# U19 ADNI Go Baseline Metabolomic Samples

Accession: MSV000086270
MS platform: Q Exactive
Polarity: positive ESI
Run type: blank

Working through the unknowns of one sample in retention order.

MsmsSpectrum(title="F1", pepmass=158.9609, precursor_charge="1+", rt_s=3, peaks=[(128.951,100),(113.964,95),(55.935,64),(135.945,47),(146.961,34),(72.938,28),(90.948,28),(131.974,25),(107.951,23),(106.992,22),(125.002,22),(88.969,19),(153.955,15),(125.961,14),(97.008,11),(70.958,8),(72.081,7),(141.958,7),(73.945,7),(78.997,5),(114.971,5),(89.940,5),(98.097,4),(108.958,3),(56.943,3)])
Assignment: Reads as inorganic or metal-containing ion. (p = 0.80)

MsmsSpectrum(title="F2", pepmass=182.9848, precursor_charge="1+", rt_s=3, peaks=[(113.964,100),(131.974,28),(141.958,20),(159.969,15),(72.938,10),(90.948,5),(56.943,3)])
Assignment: Reads as inorganic or metal-containing ion. (p = 0.80)

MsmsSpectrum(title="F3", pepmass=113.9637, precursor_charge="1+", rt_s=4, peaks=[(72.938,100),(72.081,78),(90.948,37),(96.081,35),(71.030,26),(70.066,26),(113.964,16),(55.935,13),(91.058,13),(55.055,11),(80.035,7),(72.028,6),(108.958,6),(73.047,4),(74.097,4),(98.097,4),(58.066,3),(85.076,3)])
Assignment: Likely iron adduct ion: FeC2H4NO+. This scan alone may not settle the call. (p = 0.95)

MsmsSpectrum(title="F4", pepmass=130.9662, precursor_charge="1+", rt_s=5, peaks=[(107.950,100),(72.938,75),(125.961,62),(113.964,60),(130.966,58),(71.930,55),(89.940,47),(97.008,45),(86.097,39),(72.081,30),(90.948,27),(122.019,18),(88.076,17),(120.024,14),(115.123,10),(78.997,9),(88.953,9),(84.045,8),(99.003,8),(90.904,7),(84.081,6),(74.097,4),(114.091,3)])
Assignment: Likely iron adduct ion: FeC2H5NO2+. (p = 0.97)

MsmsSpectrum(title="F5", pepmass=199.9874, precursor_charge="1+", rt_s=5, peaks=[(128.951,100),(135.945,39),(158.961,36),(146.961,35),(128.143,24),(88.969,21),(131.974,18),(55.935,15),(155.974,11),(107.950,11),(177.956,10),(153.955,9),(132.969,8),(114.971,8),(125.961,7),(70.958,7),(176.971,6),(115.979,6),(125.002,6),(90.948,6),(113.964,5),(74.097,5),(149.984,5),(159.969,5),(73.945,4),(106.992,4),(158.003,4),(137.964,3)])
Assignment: Reads as inorganic or metal-containing ion. (p = 0.80)

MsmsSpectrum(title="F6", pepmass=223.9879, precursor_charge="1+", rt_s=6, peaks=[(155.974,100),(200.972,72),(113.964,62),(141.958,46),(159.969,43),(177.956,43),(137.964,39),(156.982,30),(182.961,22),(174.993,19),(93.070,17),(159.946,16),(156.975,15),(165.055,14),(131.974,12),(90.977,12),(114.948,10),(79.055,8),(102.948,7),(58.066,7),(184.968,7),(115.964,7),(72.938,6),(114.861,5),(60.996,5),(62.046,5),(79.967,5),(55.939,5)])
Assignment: Reads as inorganic or metal-containing ion. (p = 0.80)

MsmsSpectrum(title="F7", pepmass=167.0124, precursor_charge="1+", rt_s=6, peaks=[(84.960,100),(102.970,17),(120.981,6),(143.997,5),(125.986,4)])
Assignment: Reads as inorganic or metal-containing ion. (p = 0.80)

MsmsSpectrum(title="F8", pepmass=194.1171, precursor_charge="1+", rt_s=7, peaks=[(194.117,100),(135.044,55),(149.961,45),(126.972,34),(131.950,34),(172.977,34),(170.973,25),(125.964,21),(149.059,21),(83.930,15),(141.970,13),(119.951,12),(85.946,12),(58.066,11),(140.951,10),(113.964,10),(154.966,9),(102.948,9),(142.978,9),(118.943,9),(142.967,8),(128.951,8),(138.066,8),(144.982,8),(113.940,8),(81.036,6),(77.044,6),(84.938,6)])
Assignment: Best ion formula, uncertain: C11H16NO2+. This scan alone may not settle the call. Some main peaks are unassigned, so the spectrum may be mixed.

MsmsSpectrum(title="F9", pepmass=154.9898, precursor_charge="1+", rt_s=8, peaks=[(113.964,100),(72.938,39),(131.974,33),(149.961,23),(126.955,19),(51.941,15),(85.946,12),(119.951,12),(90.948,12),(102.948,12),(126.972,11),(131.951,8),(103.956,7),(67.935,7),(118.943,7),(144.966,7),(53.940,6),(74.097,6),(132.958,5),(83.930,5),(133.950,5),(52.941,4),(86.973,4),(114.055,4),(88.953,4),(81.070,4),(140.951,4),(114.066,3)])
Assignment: Reads as inorganic or metal-containing ion. (p = 0.80)

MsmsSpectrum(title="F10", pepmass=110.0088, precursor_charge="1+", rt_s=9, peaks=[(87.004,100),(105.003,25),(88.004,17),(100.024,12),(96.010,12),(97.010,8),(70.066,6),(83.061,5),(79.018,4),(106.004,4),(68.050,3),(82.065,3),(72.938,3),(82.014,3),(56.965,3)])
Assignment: Likely magnesium adduct ion: MgC3H4NO2+. (p = 0.94)

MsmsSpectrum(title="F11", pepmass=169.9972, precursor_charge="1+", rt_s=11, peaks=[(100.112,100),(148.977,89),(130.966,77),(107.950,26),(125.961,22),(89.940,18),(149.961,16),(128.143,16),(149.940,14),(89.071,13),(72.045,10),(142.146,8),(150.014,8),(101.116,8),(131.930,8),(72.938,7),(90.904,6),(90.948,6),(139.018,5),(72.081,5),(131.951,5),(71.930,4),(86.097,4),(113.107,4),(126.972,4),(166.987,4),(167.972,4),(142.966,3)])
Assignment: Unknown.

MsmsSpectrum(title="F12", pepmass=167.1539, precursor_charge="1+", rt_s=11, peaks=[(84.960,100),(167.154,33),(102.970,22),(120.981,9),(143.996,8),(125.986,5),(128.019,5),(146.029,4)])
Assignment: Best ion formula, uncertain: C10H19N2+. This spectrum alone may not be enough to confirm it. Some main peaks are unassigned, so the spectrum may be mixed.

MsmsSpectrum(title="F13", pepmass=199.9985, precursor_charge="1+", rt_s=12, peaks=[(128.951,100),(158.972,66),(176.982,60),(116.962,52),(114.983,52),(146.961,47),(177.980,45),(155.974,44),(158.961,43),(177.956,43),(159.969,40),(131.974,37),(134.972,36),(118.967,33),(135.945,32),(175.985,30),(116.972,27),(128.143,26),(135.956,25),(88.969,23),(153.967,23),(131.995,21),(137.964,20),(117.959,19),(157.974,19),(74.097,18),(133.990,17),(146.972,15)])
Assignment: Reads as inorganic or metal-containing ion. (p = 0.65)

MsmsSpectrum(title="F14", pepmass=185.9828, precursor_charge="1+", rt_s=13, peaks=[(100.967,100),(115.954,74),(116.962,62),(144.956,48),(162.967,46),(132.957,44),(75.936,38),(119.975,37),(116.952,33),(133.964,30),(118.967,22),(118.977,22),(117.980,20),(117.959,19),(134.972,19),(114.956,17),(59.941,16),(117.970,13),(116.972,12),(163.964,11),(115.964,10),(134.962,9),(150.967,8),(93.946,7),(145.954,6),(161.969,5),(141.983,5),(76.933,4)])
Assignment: Reads as inorganic or metal-containing ion. (p = 0.80)

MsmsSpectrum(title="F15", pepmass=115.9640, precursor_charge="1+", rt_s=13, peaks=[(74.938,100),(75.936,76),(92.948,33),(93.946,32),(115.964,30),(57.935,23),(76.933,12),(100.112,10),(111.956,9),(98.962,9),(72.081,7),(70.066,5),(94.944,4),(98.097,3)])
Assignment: Reads as inorganic or metal-containing ion. (p = 0.80)
